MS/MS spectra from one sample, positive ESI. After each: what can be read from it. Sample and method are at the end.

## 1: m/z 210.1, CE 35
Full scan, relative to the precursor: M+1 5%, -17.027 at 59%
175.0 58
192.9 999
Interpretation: Tentative composition C6H12NO7+. Another ion of the same compound would help confirm this. RT 612 s.

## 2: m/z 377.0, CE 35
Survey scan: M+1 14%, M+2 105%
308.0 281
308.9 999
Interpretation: Likely inorganic or metal-containing ion. A better scan would help confirm this. RT 461 s.

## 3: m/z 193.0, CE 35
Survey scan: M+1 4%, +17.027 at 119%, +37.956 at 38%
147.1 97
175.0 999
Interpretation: Tentative composition C6H9O7+. Another ion of the same compound would help confirm this. RT 607 s.

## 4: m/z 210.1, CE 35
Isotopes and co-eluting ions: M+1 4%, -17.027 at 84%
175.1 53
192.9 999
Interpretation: Tentative composition C6H12NO7+. Another ion of the same compound would help confirm this. RT 607 s.

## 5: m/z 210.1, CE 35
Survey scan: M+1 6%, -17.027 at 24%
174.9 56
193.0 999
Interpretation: Tentative composition C6H12NO7+. Another ion of the same compound would help confirm this. RT 618 s.

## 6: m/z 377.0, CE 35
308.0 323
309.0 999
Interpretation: Likely inorganic or metal-containing ion. A better scan would help confirm this. RT 463 s.

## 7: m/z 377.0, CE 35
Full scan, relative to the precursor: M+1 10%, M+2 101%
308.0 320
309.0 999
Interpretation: Likely inorganic or metal-containing ion. A better scan would help confirm this. RT 458 s.

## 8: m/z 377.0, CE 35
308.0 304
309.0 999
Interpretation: Likely inorganic or metal-containing ion. A better scan would help confirm this. RT 465 s.

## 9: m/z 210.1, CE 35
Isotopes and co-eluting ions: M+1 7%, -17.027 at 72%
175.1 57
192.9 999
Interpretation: Tentative composition C6H12NO7+. Another ion of the same compound would help confirm this. RT 605 s.

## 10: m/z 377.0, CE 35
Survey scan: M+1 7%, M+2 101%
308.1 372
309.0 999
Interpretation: Likely inorganic or metal-containing ion. A better scan would help confirm this. RT 466 s.

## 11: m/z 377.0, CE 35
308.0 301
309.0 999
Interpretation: Likely inorganic or metal-containing ion. A better scan would help confirm this. RT 454 s.

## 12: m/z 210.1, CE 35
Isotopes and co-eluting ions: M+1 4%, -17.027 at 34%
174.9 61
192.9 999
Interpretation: Tentative composition C6H12NO7+. Another ion of the same compound would help confirm this. RT 616 s.

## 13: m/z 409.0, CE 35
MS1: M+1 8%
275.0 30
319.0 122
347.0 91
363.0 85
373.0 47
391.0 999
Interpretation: Likely inorganic or metal-containing ion. A better scan would help confirm this. RT 615 s.

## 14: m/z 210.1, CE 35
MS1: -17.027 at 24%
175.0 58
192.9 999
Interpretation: Tentative composition C6H12NO7+. Another ion of the same compound would help confirm this. RT 620 s.

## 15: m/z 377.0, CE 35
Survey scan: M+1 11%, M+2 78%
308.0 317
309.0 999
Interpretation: Likely inorganic or metal-containing ion. A better scan would help confirm this. RT 460 s.

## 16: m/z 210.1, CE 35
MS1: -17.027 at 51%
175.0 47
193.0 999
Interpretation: Tentative composition C6H12NO7+. Another ion of the same compound would help confirm this. RT 601 s.

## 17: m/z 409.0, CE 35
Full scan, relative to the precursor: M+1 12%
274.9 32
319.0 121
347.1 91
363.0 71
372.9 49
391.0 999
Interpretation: Likely inorganic or metal-containing ion. A better scan would help confirm this. RT 568 s.

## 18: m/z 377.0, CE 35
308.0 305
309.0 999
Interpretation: Likely inorganic or metal-containing ion. A better scan would help confirm this. RT 455 s.

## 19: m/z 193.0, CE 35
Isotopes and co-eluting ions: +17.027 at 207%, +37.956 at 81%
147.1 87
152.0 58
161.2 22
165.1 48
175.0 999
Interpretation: Likely inorganic or metal-containing ion. A better scan would help confirm this. RT 566 s.

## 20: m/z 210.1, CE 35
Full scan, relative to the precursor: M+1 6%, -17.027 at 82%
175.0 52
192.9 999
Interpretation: Ion formula C6H12NO7+; adduct and structure open. Another ion of the same compound would help confirm this. RT 608 s.

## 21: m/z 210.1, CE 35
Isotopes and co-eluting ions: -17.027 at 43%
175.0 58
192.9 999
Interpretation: Tentative composition C6H12NO7+. Another ion of the same compound would help confirm this. RT 599 s.

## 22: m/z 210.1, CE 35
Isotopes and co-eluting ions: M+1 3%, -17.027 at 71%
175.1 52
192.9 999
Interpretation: Tentative composition C6H12NO7+. Another ion of the same compound would help confirm this. RT 610 s.

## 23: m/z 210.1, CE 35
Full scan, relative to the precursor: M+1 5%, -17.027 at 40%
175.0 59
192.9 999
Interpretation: Tentative composition C6H12NO7+. Another ion of the same compound would help confirm this. RT 614 s.

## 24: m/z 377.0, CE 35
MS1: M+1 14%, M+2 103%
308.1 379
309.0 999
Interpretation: Likely inorganic or metal-containing ion. A better scan would help confirm this. RT 457 s.

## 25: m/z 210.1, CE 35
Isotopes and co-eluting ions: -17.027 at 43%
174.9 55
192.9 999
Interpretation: Tentative composition C6H12NO7+. Another ion of the same compound would help confirm this. RT 603 s.

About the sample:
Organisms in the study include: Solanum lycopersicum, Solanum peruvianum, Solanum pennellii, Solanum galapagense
Acquired on: LTQ-FT (Thermo Fisher Scientific)
Sample: organism: Solanum peruvianum; cultivar: LA3858; tissue: fruit
Dataset: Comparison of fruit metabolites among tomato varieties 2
